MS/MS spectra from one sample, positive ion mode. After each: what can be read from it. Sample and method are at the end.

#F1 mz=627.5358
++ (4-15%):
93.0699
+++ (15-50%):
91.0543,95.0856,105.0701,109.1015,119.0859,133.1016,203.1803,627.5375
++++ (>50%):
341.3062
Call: Ion formula probably C41H71O4+. tR 1050 s.
Peak formulas, by exact mass: m/z 91.0543 C7H7+ | m/z 93.0699 C7H9+ | m/z 95.0856 C7H11+ | m/z 105.0701 C8H9+ | m/z 109.1015 C8H13+ | m/z 119.0859 C9H11+ | m/z 133.1016 C10H13+ | m/z 203.1803 C15H23+ | m/z 341.3062 C21H41O3+ | m/z 627.5375 C41H71O4+ (precursor)

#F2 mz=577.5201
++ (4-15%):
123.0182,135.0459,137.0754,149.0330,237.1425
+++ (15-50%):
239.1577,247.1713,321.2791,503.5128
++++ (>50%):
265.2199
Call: Ion formula probably C37H69O4+. Some main peaks are unassigned, so the spectrum may be mixed. tR 1051 s.

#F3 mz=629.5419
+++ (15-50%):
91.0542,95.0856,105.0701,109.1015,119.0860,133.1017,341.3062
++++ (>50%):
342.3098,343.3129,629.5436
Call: Ion formula probably C41H71O4+. What was isolated is the M+2 isotope of that ion. Estimated probability 0.64. tR 1055 s.

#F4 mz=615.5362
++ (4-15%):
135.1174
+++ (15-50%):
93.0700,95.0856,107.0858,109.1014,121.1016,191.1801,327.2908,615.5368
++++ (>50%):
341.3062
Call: Ion formula probably C40H71O4+. Class: Glycerolipids. Estimated probability 0.87. tR 1079 s.
Peak formulas, by exact mass: m/z 93.0700 C7H9+ | m/z 95.0856 C7H11+ | m/z 107.0858 C8H11+ | m/z 109.1014 C8H13+ | m/z 121.1016 C9H13+ | m/z 135.1174 C10H15+ | m/z 191.1801 C14H23+ | m/z 327.2908 C20H39O3+ | m/z 341.3062 C21H41O3+ | m/z 615.5368 C40H71O4+ (precursor)

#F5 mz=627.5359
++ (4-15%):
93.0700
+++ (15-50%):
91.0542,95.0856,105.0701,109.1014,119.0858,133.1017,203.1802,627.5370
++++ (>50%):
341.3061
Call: Ion formula probably C41H71O4+. tR 1088 s.
Peak formulas, by exact mass: m/z 91.0542 C7H7+ | m/z 93.0700 C7H9+ | m/z 95.0856 C7H11+ | m/z 105.0701 C8H9+ | m/z 109.1014 C8H13+ | m/z 119.0858 C9H11+ | m/z 133.1017 C10H13+ | m/z 203.1802 C15H23+ | m/z 341.3061 C21H41O3+ | m/z 627.5370 C41H71O4+ (precursor)

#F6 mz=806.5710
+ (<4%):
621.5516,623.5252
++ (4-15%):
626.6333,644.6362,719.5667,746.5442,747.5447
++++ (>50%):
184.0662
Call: Likely the lipid PC 38:6 (C46H80NO8P, [M+H]+). A better scan would help confirm this. Estimated probability 0.84. tR 1107 s.
Peak formulas, by exact mass: m/z 719.5667 C43H78NO5P+•

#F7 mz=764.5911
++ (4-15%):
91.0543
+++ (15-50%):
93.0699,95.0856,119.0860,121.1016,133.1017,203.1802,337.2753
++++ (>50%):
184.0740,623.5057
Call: Low-mass fragments fit 133.1017 C10H13+, 121.1016 C9H13+, 119.0860 C9H11+, 95.0856 C7H11+, 93.0699 C7H9+, 91.0543 C7H7+. tR 1122 s.

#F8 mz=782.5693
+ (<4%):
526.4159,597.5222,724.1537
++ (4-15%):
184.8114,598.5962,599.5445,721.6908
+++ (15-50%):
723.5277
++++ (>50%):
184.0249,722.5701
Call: A weak lead: PC 36:4, C44H80NO8P, [M+H]+. tR 1174 s.

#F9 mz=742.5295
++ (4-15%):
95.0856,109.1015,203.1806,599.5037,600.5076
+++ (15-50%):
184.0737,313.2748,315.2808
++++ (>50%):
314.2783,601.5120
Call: Ion formula probably C41H75NO8P+. What was isolated is the M+2 isotope of that ion. Estimated probability 0.87. tR 1178 s.

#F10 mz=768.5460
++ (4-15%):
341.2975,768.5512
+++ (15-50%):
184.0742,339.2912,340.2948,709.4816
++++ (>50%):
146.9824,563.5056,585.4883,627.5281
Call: Ion formula probably C43H77NO8P+. What was isolated is the M+2 isotope of that ion. Estimated probability 0.75. tR 1194 s.

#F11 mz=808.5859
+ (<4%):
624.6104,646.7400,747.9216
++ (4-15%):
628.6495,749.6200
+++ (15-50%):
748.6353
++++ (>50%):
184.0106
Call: Ion formula probably C46H83NO8P+. tR 1202 s.

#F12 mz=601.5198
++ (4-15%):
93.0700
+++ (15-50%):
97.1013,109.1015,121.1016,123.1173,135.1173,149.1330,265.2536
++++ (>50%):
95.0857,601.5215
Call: Ion C39H69O4+, likely [M+H-H2O]+ of C39H70O5; structure open. Estimated probability 0.84. tR 1205 s.
Peak formulas, by exact mass: m/z 93.0700 C7H9+ | m/z 95.0857 C7H11+ | m/z 97.1013 C7H13+ | m/z 109.1015 C8H13+ | m/z 121.1016 C9H13+ | m/z 123.1173 C9H15+ | m/z 135.1173 C10H15+ | m/z 149.1330 C11H17+ | m/z 265.2536 C18H33O+ | m/z 601.5215 C39H69O4+ (precursor)

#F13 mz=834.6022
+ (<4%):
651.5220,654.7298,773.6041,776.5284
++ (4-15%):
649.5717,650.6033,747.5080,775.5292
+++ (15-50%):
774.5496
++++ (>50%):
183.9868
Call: Ion formula probably C48H85NO8P+. A better scan would help confirm this. tR 1211 s.

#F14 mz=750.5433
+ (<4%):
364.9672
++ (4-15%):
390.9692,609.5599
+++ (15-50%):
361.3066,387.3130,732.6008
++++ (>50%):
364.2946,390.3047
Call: Ion formula C43H77NO7P+; adduct and structure open. A better scan would help confirm this. tR 1244 s.

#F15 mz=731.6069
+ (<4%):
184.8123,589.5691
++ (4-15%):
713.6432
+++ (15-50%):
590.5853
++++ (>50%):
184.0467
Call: Ion formula probably C41H84N2O6P+. A better scan would help confirm this. tR 1251 s.

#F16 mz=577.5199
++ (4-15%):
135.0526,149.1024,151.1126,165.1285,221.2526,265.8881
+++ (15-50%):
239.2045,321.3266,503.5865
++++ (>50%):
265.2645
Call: Ion formula C37H69O4+; adduct and structure open. A better scan would help confirm this. Some main peaks are unassigned, so the spectrum may be mixed. tR 1277 s.

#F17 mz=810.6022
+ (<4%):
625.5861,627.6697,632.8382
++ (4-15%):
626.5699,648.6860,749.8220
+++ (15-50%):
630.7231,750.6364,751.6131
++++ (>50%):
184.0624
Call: Ion formula C46H85NO8P+; adduct and structure open. A better scan would help confirm this. Some main peaks are unassigned, so the spectrum may be mixed. tR 1285 s.

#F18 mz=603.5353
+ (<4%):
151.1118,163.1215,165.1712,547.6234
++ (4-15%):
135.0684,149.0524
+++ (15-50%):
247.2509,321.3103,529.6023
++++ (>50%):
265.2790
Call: Ion formula probably C39H71O4+. Some main peaks are unassigned, so the spectrum may be mixed. tR 1290 s.

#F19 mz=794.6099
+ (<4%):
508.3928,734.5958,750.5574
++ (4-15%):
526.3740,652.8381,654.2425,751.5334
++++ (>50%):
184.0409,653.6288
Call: Ion formula probably C46H85NO7P+. A better scan would help confirm this. tR 1313 s.

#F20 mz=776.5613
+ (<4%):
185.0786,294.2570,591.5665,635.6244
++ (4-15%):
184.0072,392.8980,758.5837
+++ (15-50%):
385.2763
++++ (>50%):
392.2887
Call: Ion formula C45H79NO7P+; adduct and structure open. A better scan would help confirm this. tR 1320 s.

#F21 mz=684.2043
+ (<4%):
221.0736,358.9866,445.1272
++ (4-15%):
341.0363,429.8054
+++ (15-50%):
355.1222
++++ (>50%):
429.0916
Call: Reads as siloxane background ion. A better scan would help confirm this. Estimated probability 0.93. tR 1322 s.

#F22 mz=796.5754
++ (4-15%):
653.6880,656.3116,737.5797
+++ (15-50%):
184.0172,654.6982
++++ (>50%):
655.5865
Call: Ion formula probably C45H81NO8P+. What was isolated is the M+2 isotope of that ion. tR 1324 s.

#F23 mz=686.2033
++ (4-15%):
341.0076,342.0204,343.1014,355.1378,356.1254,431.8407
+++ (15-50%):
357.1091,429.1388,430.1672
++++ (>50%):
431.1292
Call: Reads as siloxane background ion. A better scan would help confirm this. Estimated probability 0.93. tR 1324 s.

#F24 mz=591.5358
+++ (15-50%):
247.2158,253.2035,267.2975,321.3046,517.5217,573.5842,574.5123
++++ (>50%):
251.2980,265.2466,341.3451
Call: Ion formula C38H71O4+; adduct and structure open. A better scan would help confirm this. Some main peaks are unassigned, so the spectrum may be mixed. tR 1326 s.

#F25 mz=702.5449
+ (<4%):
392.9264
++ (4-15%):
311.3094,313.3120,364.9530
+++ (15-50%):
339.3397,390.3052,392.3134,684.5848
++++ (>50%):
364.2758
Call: A weak lead: PE 34:0, C39H78NO8P, [M+H-H2O]+. tR 1331 s.

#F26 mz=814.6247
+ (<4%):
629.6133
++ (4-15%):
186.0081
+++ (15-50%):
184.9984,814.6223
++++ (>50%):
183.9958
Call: A weak lead: PC 38:3, C46H86NO8P, [M+H]+. What was isolated is the M+2 isotope of that ion. Estimated probability 0.66. tR 1333 s.

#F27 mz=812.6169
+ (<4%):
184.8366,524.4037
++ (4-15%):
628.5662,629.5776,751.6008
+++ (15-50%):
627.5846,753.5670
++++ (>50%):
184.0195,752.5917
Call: Ion formula C46H87NO8P+; adduct and structure open. A better scan would help confirm this. tR 1339 s.

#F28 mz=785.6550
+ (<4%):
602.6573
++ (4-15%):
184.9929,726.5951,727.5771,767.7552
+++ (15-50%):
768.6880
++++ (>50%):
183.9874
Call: Ion formula probably C45H90N2O6P+. A better scan would help confirm this. tR 1344 s.

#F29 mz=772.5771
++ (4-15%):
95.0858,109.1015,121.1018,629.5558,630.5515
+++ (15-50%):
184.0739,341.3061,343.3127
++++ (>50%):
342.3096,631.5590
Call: Ion formula C43H81NO8P+; adduct and structure open. What was isolated is the M+2 isotope of that ion. Estimated probability 0.93. tR 1350 s.

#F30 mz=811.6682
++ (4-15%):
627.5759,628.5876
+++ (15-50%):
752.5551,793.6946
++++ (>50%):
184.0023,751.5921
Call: Ion formula probably C45H93N2NaO6P+. A better scan would help confirm this. tR 1352 s.

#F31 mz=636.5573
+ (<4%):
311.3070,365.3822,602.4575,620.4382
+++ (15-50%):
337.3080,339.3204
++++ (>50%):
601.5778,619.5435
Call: Ion formula probably C39H74NO5+. A better scan would help confirm this. Some main peaks are unassigned, so the spectrum may be mixed. tR 1372 s.

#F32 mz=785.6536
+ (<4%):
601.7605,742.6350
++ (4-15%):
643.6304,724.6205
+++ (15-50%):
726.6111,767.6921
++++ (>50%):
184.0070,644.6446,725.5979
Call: A weak lead: PE-Cer 43:2;O2, C45H89N2O6P, [M+H]+. Estimated probability 0.60. tR 1376 s.
Peak formulas, by exact mass: m/z 725.5979 C42H82N2O5P+

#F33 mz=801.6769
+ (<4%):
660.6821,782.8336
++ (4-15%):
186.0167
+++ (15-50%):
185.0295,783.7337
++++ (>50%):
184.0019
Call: A weak lead: PE-Cer 44:2;O2, C46H91N2O6P, [M+H]+. What was isolated is the M+2 isotope of that ion. Estimated probability 0.67. tR 1380 s.

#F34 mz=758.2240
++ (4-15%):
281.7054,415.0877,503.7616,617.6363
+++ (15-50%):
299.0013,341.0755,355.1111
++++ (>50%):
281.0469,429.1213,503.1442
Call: Reads as siloxane background ion. A better scan would help confirm this. Estimated probability 0.93. tR 1382 s.

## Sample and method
Organism: Homo sapiens
MS platform: LTQ Orbitrap Velos
Strain: Huh7 cell line
Material: cultured cells (lipid extract)
Method: positive ion mode lipidomics, LC-MS/MS
Time: 72 h
Dose: 5 uM
Data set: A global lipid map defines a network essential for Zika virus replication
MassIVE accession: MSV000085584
